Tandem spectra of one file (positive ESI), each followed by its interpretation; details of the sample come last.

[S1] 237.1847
79.0549(39) C6H7+ (loss of C9H18O2),
81.0705(78) C6H9+ (loss of C9H16O2),
93.0700(55) C7H9+ (loss of C8H16O2),
95.0859(60) C7H11+ (loss of C8H14O2),
107.0858(42) C8H11+ (loss of C7H14O2),
109.1020(45) C8H13+ (loss of C7H12O2),
121.1014(71) C9H13+ (loss of C6H12O2),
133.1012(38) C10H13+ (loss of C5H12O2),
135.1171(40) C10H15+ (loss of C5H10O2),
141.0905(46) C8H13O2+ (loss of C7H12),
149.0236(64),
149.1324(37) C11H17+ (loss of C4H8O2),
163.0391(147),
163.1114(41) C11H15O+ (loss of C4H10O),
177.0901(43),
191.1065(37),
219.1376(58),
237.1850(1000) precursor
Result: Ion formula C15H25O2+; adduct and structure open. tR 10.5 min.

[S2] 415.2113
93.0703(196) C7H9+,
107.0860(310) C8H11+,
119.0856(214) C9H11+,
133.1016(266) C10H13+,
135.0804(206) C9H11O+,
145.1013(234) C11H13+,
147.0806(200) C10H11O+,
159.1169(206) C12H15+,
161.0960(192) C11H13O+,
171.1167(234) C13H15+,
241.1587(220) C17H21O+ (loss of C7H10O5),
285.1481(1000),
313.1432(276),
331.1537(660),
353.1748(265) C22H25O4+ (loss of C2H6O2),
381.1685(279),
399.1764(792),
399.2179(211)
Result: Ion C24H31O6+, likely [M+H]+ of C24H30O6; structure open. tR 8.0 min.

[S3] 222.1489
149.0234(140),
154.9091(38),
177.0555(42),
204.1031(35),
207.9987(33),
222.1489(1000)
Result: Best ion formula, uncertain: C13H20NO2+. tR 8.9 min.

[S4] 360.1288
189.0915(219) C12H13O2+ (loss of C3H9NO7),
205.0867(139) C12H13O3+ (loss of C3H9NO6),
215.0712(150) C13H11O3+ (loss of C2H11NO6),
217.0860(213) C13H13O3+ (loss of C2H9NO6),
233.0815(276) C13H13O4+ (loss of C2H9NO5),
243.0649(145),
261.0750(409),
261.1123(179),
279.0868(599) C14H15O6+ (loss of CH7NO3),
279.1225(199),
289.0703(186),
289.1078(153),
297.0978(494) C14H17O7+ (loss of CH5NO2),
307.0818(672) C15H15O7+ (loss of 2 H2O + NH3),
307.1179(204),
325.0908(1000),
325.1279(151),
343.1026(473) C15H19O9+ (loss of NH3)
Result: Ion C15H22NO9+, likely [M+NH4]+ of C15H18O9; structure open. tR 1.3 min.

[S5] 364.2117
107.0859(143) C8H11+,
159.1173(158) C12H15+,
206.1542(547) C13H20NO+ (loss of C7H10O4),
223.1483(158) C17H19+ (loss of C3H11NO5),
234.1490(180) C14H20NO2+ (loss of C6H10O3),
241.1593(190) C17H21O+ (loss of C3H9NO4),
259.1691(144),
269.1539(173) C18H21O2+ (loss of C2H9NO3),
283.1683(274),
287.1648(306) C18H23O3+ (loss of C2H7NO2),
297.1490(205) C19H21O3+ (loss of CH9NO2),
301.1787(633),
311.1635(158),
329.1374(164),
329.1745(1000),
346.1720(172),
347.1479(184),
347.1855(878) C20H27O5+ (loss of NH3)
Result: Ion formula C20H30NO5+; adduct and structure open. tR 9.0 min.

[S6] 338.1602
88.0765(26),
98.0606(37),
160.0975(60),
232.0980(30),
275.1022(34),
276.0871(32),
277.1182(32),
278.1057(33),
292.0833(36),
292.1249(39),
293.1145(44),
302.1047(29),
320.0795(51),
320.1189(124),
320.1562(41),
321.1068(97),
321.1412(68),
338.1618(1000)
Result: Small ions: 160.0975 C7H14NO3+, 98.0606 C5H8NO+. No confident formula. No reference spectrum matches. tR 1.1 min.

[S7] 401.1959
81.0706(84) C6H9+,
93.0704(92) C7H9+,
95.0862(77) C7H11+,
107.0862(89) C8H11+,
119.0862(99) C9H11+,
123.0810(84) C8H11O+,
133.1018(83) C10H13+,
145.1016(132) C11H13+,
157.1016(92),
159.1171(74) C12H15+,
171.1176(82) C13H15+,
295.1709(82) C20H23O2+ (loss of C3H6O4),
337.1818(74) C22H25O3+ (loss of CH2O2 + H2O),
355.1909(75) C22H27O4+ (loss of CH2O2),
365.1744(127),
383.1830(169),
383.2260(109),
401.1963(1000) precursor
Result: Ion C23H29O6+, likely [M+H]+ of C23H28O6; structure open. tR 8.8 min.
Structure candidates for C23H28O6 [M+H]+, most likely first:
- CC12CCC(=O)C=C1CC(C(=O)O)C1C3CCC4(CCC(=O)O4)C3(C)CC3OC312 0.43
- CC12CC3OC34C(C3CC5(CC(=O)CCC54C)OC3=O)C1CCC21CCC(=O)O1 0.09
- CC12CCC(=O)C=C1C(O)C1C(=O)OC23CCC2(C)C(CCC24CCC(=O)O4)C13 0.05
- CC12CCC(=O)C=C1CC(C(=O)O)C1C2C(=O)CC2(C)C1CCC21CCC(=O)O1 0.04
- not listed 0.39

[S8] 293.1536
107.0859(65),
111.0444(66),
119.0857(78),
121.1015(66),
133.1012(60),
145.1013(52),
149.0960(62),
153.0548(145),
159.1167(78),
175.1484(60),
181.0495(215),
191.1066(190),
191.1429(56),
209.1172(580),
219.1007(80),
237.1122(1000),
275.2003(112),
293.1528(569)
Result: Ion formula C20H21O2+; adduct and structure open. This ion alone may not settle the call. Much of the strong signal is not assigned to this ion. tR 10.2 min.

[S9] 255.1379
81.0705(28) C6H9+ (loss of C11H10O2),
83.0861(17) C6H11+ (loss of C11H8O2),
95.0862(36) C7H11+ (loss of C10H8O2),
109.1018(34) C8H13+ (loss of C9H6O2),
121.1015(18) C9H13+ (loss of C8H6O2),
123.1169(18) C9H15+ (loss of C8H4O2),
135.1172(16) C10H15+ (loss of C7H4O2),
171.1170(30) C13H15+ (loss of C4H4O2),
185.0961(29) C13H13O+ (loss of C4H6O),
195.1173(19) C15H15+ (loss of C2H4O2),
199.1119(30) C14H15O+ (loss of C3H4O),
209.1325(19) C16H17+ (loss of CH2O2),
213.1275(27) C15H17O+ (loss of C2H2O),
213.1636(16),
214.2167(148),
237.1642(28),
240.1146(32) C16H16O2+•,
255.1383(1000) precursor
Result: Ion formula C17H19O2+; adduct and structure open. tR 10.6 min.

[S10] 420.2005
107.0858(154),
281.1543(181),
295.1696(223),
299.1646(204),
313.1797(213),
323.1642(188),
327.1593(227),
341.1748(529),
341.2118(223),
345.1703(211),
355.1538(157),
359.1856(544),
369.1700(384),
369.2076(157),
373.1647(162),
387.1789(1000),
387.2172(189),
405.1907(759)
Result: Likely metal adduct ion. tR 7.7 min.

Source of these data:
Source given for the study: environmental samples
Mass spectrometer: Q Exactive
Study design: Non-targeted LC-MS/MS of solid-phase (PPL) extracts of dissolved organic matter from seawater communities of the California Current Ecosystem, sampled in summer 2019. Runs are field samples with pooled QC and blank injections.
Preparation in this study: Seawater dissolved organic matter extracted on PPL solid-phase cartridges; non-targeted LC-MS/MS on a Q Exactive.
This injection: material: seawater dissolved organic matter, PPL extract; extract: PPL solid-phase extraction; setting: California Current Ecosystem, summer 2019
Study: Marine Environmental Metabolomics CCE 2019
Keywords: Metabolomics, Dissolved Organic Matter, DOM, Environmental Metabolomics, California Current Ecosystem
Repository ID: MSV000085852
